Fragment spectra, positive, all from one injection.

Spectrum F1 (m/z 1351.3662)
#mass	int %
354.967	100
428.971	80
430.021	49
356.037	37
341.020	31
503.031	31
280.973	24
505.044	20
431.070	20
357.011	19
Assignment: Reads as siloxane background ion. This scan alone may not settle the call. Confidence 0.93. tR 26.3 min.

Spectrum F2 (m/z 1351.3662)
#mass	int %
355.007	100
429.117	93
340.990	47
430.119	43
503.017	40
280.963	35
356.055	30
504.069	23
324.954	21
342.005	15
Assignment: Reads as siloxane background ion. This scan alone may not settle the call. Confidence 0.93. tR 26.3 min.

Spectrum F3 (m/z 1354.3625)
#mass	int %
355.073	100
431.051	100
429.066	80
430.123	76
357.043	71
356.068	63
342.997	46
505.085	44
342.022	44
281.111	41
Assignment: Reads as siloxane background ion. This scan alone may not settle the call. Confidence 0.93. tR 26.3 min.

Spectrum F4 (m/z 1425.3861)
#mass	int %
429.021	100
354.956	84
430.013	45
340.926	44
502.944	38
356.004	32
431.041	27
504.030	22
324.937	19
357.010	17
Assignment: Reads as siloxane background ion. This scan alone may not settle the call. Confidence 0.93. tR 26.4 min.

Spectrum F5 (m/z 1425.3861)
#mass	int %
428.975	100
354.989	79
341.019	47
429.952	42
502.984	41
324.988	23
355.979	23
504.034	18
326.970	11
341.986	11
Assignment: Reads as siloxane background ion. This scan alone may not settle the call. Confidence 0.93. tR 26.4 min.

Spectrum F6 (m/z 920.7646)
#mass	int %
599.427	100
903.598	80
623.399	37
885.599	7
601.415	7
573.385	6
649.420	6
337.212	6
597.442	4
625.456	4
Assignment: Tentative composition C59H102NO6+. This scan alone may not settle the call. Some main peaks are unassigned, so the spectrum may be mixed. tR 26.4 min.

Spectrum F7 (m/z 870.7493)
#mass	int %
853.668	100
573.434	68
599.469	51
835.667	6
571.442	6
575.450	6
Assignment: Ion formula C55H100NO6+; adduct and structure open. This scan alone may not settle the call. tR 26.5 min.

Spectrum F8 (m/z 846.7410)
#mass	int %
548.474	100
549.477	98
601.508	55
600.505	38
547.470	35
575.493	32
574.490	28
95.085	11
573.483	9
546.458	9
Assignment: Ion formula C53H98NO6+; adduct and structure open. The selected precursor is its M+2 isotope peak. tR 26.5 min.

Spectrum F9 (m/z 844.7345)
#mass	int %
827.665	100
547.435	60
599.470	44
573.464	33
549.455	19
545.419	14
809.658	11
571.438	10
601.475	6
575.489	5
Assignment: Ion formula C53H98NO6+; adduct and structure open. This scan alone may not settle the call. Some main peaks are unassigned, so the spectrum may be mixed. tR 26.6 min.

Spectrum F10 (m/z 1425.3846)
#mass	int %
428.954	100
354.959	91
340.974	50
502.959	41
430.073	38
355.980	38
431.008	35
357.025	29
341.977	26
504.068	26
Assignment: Reads as siloxane background ion. This scan alone may not settle the call. Confidence 0.93. tR 26.6 min.

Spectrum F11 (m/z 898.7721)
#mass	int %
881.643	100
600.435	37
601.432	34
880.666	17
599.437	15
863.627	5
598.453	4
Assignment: Tentative composition C57H102NO6+. The selected precursor is its M+2 isotope peak. tR 26.6 min.

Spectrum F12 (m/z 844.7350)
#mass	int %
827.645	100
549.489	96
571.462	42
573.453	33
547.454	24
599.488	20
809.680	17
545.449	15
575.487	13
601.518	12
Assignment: Ion formula C53H98NO6+; adduct and structure open. This scan alone may not settle the call. tR 26.7 min.

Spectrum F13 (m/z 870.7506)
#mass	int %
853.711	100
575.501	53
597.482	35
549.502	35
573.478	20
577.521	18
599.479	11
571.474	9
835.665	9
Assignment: Fragments: 575.501 C37H67O4+, 549.502 C39H65O+. Ion formula C55H100NO6+; adduct and structure open. tR 26.8 min.

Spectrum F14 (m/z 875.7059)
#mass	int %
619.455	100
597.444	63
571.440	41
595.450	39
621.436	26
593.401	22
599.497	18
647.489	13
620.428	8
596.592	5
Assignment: Ion formula C55H96NaO6+; adduct and structure open. This scan alone may not settle the call. tR 26.8 min.

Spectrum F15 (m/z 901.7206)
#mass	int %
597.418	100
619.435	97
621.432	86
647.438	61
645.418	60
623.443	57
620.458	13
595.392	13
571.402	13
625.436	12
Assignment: Ion formula C57H98NaO6+; adduct and structure open. This scan alone may not settle the call. tR 26.9 min.

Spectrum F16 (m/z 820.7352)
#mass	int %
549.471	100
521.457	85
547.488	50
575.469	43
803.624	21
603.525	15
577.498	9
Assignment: Tentative composition C51H98NO6+. Class: Glycerolipids. Confidence 0.89. tR 26.9 min.

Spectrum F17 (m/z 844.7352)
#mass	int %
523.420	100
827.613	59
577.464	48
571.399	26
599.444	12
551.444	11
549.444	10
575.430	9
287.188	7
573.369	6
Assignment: Tentative composition C53H98NO6+. This scan alone may not settle the call. tR 26.9 min.

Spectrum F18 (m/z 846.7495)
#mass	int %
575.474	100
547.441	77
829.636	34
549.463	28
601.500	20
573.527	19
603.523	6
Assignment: Tentative composition C53H100NO6+. Some main peaks are unassigned, so the spectrum may be mixed. tR 26.9 min.

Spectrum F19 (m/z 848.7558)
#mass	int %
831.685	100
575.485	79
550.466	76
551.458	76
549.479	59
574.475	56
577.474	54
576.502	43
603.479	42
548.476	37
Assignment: Tentative composition C53H100NO6+. The selected precursor is its M+2 isotope peak. tR 27.0 min.

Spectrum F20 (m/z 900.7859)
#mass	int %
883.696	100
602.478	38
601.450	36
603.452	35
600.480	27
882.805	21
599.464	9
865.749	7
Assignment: Ion formula C57H104NO6+; adduct and structure open. The selected precursor is its M+2 isotope peak. tR 27.1 min.

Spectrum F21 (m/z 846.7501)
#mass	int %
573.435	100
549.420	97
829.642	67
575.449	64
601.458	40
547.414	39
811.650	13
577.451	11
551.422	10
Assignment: Tentative composition C53H100NO6+. Some main peaks are unassigned, so the spectrum may be mixed. tR 27.1 min.

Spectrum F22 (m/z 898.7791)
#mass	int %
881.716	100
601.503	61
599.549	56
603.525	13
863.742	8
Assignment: Ion formula C57H104NO6+; adduct and structure open. Class: Glycerolipids. This scan alone may not settle the call. Confidence 0.94. tR 27.1 min.

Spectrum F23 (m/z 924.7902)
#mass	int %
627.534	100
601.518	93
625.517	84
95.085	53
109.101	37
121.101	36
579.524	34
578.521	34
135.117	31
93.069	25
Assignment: Tentative composition C59H104NO6+. tR 27.2 min.

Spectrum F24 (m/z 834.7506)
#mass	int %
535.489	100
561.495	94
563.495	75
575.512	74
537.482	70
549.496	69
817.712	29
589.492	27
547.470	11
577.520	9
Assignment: Ion formula C52H100NO6+; adduct and structure open. This scan alone may not settle the call. tR 27.2 min.

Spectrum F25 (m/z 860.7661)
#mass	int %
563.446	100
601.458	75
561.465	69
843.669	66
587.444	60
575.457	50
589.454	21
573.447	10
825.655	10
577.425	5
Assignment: Tentative composition C54H102NO6+. This scan alone may not settle the call. Some main peaks are unassigned, so the spectrum may be mixed. tR 27.2 min.

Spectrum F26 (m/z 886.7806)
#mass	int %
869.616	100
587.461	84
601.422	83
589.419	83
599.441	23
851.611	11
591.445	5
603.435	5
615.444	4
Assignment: Tentative composition C56H104NO6+. This scan alone may not settle the call. Some main peaks are unassigned, so the spectrum may be mixed. tR 27.2 min.

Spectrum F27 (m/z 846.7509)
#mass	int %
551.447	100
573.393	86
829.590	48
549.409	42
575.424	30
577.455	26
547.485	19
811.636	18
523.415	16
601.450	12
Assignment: Ion formula C53H100NO6+; adduct and structure open. This scan alone may not settle the call. Some main peaks are unassigned, so the spectrum may be mixed. tR 27.3 min.

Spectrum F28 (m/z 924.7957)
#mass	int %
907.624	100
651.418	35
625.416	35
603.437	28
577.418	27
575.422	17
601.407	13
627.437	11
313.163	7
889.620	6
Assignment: Tentative composition C59H106NO6+. This scan alone may not settle the call. Some main peaks are unassigned, so the spectrum may be mixed. tR 27.3 min.

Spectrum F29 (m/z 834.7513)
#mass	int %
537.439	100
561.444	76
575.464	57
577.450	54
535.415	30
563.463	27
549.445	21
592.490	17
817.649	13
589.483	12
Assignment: Ion formula C52H100NO6+; adduct and structure open. This scan alone may not settle the call. Some main peaks are unassigned, so the spectrum may be mixed. tR 27.3 min.

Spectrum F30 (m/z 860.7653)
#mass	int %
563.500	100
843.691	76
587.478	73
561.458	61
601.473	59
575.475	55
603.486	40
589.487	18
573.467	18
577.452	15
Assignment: Ion formula C54H102NO6+; adduct and structure open. Some main peaks are unassigned, so the spectrum may be mixed. tR 27.4 min.

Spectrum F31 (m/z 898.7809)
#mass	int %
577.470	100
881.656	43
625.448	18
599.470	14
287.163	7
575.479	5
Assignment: Tentative composition C57H104NO6+. Confidence 0.59. tR 27.4 min.

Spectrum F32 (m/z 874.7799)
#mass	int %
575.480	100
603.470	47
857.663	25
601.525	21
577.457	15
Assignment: Ion formula C55H104NO6+; adduct and structure open. This scan alone may not settle the call. Some main peaks are unassigned, so the spectrum may be mixed. tR 27.4 min.

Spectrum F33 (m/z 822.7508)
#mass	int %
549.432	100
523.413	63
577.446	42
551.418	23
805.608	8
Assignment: Tentative composition C51H100NO6+. This scan alone may not settle the call. Some main peaks are unassigned, so the spectrum may be mixed. tR 27.4 min.

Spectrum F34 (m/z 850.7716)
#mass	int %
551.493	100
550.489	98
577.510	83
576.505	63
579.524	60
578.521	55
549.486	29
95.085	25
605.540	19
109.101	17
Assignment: Ion formula C53H102NO6+; adduct and structure open. The selected precursor is its M+2 isotope peak. tR 27.4 min.

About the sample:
Instrument: LTQ Velos ETD
This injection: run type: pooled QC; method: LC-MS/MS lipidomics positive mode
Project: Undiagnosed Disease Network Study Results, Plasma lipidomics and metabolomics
